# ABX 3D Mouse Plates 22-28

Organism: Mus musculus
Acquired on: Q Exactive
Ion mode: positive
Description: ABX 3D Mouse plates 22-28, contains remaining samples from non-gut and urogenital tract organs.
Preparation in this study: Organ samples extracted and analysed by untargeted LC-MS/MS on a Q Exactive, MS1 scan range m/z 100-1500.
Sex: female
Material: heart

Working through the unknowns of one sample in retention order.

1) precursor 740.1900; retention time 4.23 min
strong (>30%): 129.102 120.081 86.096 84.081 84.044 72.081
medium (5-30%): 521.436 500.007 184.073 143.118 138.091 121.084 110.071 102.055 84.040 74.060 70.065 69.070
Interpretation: By mass alone: 129.102 C6H13N2O+, 120.081 C8H10N+, 110.071 C5H8N3+, 102.055 C4H8NO2+, 86.096 C5H12N+, 84.081 C5H10N+, 84.044 C4H6NO+, 72.081 C4H10N+. Often a marker: 120.081 (phenylalanine immonium), 84.081 (lysine or pipecolate immonium), 84.044 (glutamate or glutamine fragment); isomers are possible.

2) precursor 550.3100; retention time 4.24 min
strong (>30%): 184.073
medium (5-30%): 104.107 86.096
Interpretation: By mass alone: 104.107 C5H14NO+, 86.096 C5H12N+. Often a marker: 104.107 (choline); isomers are possible.

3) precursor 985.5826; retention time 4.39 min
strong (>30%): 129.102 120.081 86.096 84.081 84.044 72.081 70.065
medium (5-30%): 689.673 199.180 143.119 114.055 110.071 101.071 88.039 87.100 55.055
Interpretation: By mass alone: 129.102 C6H13N2O+, 120.081 C8H10N+, 110.071 C5H8N3+, 86.096 C5H12N+, 84.081 C5H10N+, 84.044 C4H6NO+, 72.081 C4H10N+, 70.065 C4H8N+. Often a marker: 120.081 (phenylalanine immonium), 110.071 (histidine immonium), 86.096 (leucine or isoleucine immonium); isomers are possible.

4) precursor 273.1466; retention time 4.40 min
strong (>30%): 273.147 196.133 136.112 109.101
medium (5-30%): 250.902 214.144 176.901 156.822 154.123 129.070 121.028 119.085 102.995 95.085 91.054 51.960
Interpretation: By mass alone: 136.112 C9H14N+, 119.085 C9H11+, 109.101 C8H13+, 95.085 C7H11+, 91.054 C7H7+.

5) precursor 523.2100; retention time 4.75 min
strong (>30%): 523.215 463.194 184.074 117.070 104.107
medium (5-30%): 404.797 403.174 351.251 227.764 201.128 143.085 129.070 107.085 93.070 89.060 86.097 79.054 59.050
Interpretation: By mass alone: 143.085 C11H11+, 117.070 C9H9+, 107.085 C8H11+, 104.107 C5H14NO+, 89.060 C4H9O2+, 86.097 C5H12N+, 79.054 C6H7+, 59.050 C3H7O+. Often a marker: 104.107 (choline); isomers are possible.

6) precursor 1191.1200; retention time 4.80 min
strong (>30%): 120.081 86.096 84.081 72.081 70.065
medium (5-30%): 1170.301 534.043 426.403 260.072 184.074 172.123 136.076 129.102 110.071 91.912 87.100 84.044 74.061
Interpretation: By mass alone: 129.102 C6H13N2O+, 120.081 C8H10N+, 110.071 C5H8N3+, 86.096 C5H12N+, 84.081 C5H10N+, 84.044 C4H6NO+, 72.081 C4H10N+, 70.065 C4H8N+. Often a marker: 120.081 (phenylalanine immonium), 110.071 (histidine immonium), 84.081 (lysine or pipecolate immonium); isomers are possible.

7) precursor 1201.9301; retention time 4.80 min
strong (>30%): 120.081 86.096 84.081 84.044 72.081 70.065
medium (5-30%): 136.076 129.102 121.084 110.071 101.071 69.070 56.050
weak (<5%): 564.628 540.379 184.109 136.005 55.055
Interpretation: By mass alone: 129.102 C6H13N2O+, 120.081 C8H10N+, 110.071 C5H8N3+, 86.096 C5H12N+, 84.081 C5H10N+, 84.044 C4H6NO+, 72.081 C4H10N+, 70.065 C4H8N+. Often a marker: 120.081 (phenylalanine immonium), 110.071 (histidine immonium), 86.096 (leucine or isoleucine immonium); isomers are possible.

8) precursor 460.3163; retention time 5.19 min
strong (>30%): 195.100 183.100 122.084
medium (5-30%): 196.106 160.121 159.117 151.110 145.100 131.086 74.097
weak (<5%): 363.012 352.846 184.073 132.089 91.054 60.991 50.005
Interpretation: By mass alone: 159.117 C12H15+, 131.086 C10H11+, 74.097 C4H12N+. Formula candidates: C26H42N3O4+ 0.50.

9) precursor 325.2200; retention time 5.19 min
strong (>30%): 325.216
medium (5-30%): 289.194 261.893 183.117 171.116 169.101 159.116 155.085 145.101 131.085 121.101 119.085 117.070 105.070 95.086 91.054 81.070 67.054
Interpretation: By mass alone: 121.101 C9H13+, 119.085 C9H11+, 117.070 C9H9+, 105.070 C8H9+, 95.086 C7H11+, 91.054 C7H7+, 81.070 C6H9+, 67.054 C5H7+. Often a marker: 91.054 (benzyl or tropylium); isomers are possible.

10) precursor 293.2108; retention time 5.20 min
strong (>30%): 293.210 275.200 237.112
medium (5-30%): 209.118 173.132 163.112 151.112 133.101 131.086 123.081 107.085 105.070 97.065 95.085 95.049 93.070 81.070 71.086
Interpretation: Precursor loses H2O to 275.200. Assigned ions: 275.200 C18H27O2+, 95.049 C6H7O+, 81.070 C6H9+. The ion is C18H29O3+.

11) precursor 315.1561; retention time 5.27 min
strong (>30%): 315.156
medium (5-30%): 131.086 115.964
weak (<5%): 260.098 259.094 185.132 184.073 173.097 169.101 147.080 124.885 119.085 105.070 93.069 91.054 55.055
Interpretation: Precursor loses C4H8 to 259.094. Assigned ions: 259.094 C13H16NaO4+, 131.086 C10H11+. Tentative composition C17H24NaO4+.

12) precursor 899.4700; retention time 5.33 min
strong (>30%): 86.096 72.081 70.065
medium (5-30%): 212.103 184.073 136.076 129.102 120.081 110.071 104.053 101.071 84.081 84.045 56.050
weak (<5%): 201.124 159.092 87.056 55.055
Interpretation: By mass alone: 136.076 C8H10NO+, 129.102 C6H13N2O+, 120.081 C8H10N+, 86.096 C5H12N+, 84.081 C5H10N+, 84.045 C4H6NO+, 72.081 C4H10N+, 70.065 C4H8N+. Often a marker: 136.076 (tyrosine immonium), 120.081 (phenylalanine immonium), 84.081 (lysine or pipecolate immonium); isomers are possible.

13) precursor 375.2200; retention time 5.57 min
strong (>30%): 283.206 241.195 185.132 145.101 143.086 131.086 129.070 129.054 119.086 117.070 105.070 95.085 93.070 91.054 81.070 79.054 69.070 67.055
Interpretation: By mass alone: 131.086 C10H11+, 129.070 C10H9+, 129.054 C6H9O3+, 105.070 C8H9+, 95.085 C7H11+, 93.070 C7H9+, 91.054 C7H7+, 79.054 C6H7+. Often a marker: 91.054 (benzyl or tropylium); isomers are possible.

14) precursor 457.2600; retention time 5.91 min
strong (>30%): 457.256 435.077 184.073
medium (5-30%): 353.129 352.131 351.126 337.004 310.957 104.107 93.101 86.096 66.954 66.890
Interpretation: By mass alone: 104.107 C5H14NO+, 86.096 C5H12N+.

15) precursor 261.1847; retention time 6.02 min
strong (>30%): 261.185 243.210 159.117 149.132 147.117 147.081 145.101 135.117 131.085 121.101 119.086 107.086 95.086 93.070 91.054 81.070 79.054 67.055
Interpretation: Peaks explained: 135.117 C10H15+, 121.101 C9H13+, 107.086 C8H11+, 95.086 C7H11+, 93.070 C7H9+, 81.070 C6H9+. The ion is C17H25O2+.
